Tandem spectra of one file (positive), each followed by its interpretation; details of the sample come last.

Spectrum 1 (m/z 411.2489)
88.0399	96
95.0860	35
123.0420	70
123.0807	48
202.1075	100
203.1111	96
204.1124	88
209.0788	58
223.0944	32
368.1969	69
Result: Low-mass fragments fit 123.0807 C8H11O+, 95.0860 C7H11+, 88.0399 C3H6NO2+. It comes off at 14.7 min.

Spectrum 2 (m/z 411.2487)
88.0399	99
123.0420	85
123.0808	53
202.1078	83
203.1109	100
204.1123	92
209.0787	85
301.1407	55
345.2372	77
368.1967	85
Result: Low-mass fragments fit 123.0808 C8H11O+, 88.0399 C3H6NO2+. It comes off at 14.7 min.

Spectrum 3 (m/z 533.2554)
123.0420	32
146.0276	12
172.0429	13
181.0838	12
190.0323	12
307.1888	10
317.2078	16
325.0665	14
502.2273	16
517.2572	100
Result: Best ion formula, uncertain: C33H33N4O3+. A better scan would help confirm this. It comes off at 14.7 min.

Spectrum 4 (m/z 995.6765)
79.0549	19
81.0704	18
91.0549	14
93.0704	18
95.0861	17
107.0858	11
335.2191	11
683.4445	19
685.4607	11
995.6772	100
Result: Low-mass fragments fit 107.0858 C8H11+, 95.0861 C7H11+, 93.0704 C7H9+, 91.0549 C7H7+, 81.0704 C6H9+, 79.0549 C6H7+. Commonly read as 91.0549 (benzyl or tropylium), though other structures fit. It comes off at 14.9 min.

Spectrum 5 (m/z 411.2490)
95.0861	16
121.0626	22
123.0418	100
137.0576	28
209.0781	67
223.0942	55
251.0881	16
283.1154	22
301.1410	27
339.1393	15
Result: Best ion formula, uncertain: C21H35N2O6+. It comes off at 14.9 min.

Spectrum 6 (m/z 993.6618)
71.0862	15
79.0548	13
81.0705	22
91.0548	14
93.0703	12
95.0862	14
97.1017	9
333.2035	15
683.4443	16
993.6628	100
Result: Low-mass fragments fit 97.1017 C7H13+, 95.0862 C7H11+, 93.0703 C7H9+, 91.0548 C7H7+, 81.0705 C6H9+, 79.0548 C6H7+, 71.0862 C5H11+. Commonly read as 91.0548 (benzyl or tropylium), though other structures fit. It comes off at 14.9 min.

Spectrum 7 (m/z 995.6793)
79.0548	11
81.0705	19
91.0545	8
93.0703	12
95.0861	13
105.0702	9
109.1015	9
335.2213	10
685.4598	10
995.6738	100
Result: Low-mass fragments fit 109.1015 C8H13+, 105.0702 C8H9+, 95.0861 C7H11+, 93.0703 C7H9+, 91.0545 C7H7+, 81.0705 C6H9+, 79.0548 C6H7+. Commonly read as 91.0545 (benzyl or tropylium), though other structures fit. It comes off at 15.0 min.

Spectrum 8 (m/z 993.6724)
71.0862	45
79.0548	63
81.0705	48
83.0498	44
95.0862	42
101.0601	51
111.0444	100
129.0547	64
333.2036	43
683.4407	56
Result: Low-mass fragments fit 129.0547 C6H9O3+, 111.0444 C6H7O2+, 101.0601 C5H9O2+, 95.0862 C7H11+, 83.0498 C5H7O+, 81.0705 C6H9+, 79.0548 C6H7+. It comes off at 15.0 min.

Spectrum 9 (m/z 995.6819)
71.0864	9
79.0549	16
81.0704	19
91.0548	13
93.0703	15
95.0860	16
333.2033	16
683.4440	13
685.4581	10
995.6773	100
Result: Low-mass fragments fit 95.0860 C7H11+, 93.0703 C7H9+, 91.0548 C7H7+, 81.0704 C6H9+, 79.0549 C6H7+. Commonly read as 91.0548 (benzyl or tropylium), though other structures fit. It comes off at 15.0 min.

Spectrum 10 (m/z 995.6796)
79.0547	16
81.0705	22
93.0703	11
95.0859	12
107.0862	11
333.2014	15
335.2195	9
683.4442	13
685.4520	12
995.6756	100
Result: Low-mass fragments fit 107.0862 C8H11+, 95.0859 C7H11+, 93.0703 C7H9+, 81.0705 C6H9+, 79.0547 C6H7+. It comes off at 15.0 min.

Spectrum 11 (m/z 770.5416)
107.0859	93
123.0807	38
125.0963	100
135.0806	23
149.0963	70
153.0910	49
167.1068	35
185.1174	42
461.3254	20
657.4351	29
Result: C42H76NO11+; most likely C42H72O11 as [M+NH4]+. No structure assigned. Confidence 0.80. It comes off at 15.3 min.
Peaks: 107.0859 C8H11+; 123.0807 C8H11O+; 125.0963 C8H13O+; 135.0806 C9H11O+; 149.0963 C10H13O+; 153.0910 C9H13O2+; 167.1068 C10H15O2+; 185.1174 C10H17O3+; 461.3254 C28H45O5+; 657.4351 C39H61O8+

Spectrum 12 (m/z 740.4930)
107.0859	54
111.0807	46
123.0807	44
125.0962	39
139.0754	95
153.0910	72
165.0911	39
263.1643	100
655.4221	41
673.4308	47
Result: C40H70NO11+; most likely C40H66O11 as [M+NH4]+. No structure assigned. Confidence 0.89. It comes off at 15.3 min.
Peaks: 107.0859 C8H11+; 111.0807 C7H11O+; 123.0807 C8H11O+; 125.0962 C8H13O+; 139.0754 C8H11O2+; 153.0910 C9H13O2+; 165.0911 C10H13O2+; 263.1643 C16H23O3+; 655.4221 C39H59O8+ loss of CH11NO3; 673.4308 C39H61O9+ loss of CH9NO2

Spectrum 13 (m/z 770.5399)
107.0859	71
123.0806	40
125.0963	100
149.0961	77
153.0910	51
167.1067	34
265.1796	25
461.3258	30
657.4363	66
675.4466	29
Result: C42H76NO11+; most likely C42H72O11 as [M+NH4]+. No structure assigned. Confidence 0.81. It comes off at 15.4 min.
Peaks: 107.0859 C8H11+; 123.0806 C8H11O+; 125.0963 C8H13O+; 149.0961 C10H13O+; 153.0910 C9H13O2+; 167.1067 C10H15O2+; 265.1796 C16H25O3+; 461.3258 C28H45O5+; 657.4363 C39H61O8+; 675.4466 C39H63O9+ loss of C3H13NO2

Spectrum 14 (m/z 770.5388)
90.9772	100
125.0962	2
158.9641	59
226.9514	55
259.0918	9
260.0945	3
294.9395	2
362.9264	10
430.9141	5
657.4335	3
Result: Best ion formula, uncertain: C42H76NO11+. A better scan would help confirm this. Much of the strong signal is not assigned to this ion. It comes off at 15.5 min.

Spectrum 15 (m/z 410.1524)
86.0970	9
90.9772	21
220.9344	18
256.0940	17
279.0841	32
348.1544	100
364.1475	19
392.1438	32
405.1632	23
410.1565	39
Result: Tentative formulas, best first: C22H24N3O3S+ (52% of fragment height). Precursor loses CH2O2 to 364.1475. Low-mass fragments fit 86.0970 C5H12N+. It comes off at 15.5 min.

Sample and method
Mass spectrometer: Q Exactive
Medium: modified maltose-yeast extract-malt extract agar
Run type: medium control
Study: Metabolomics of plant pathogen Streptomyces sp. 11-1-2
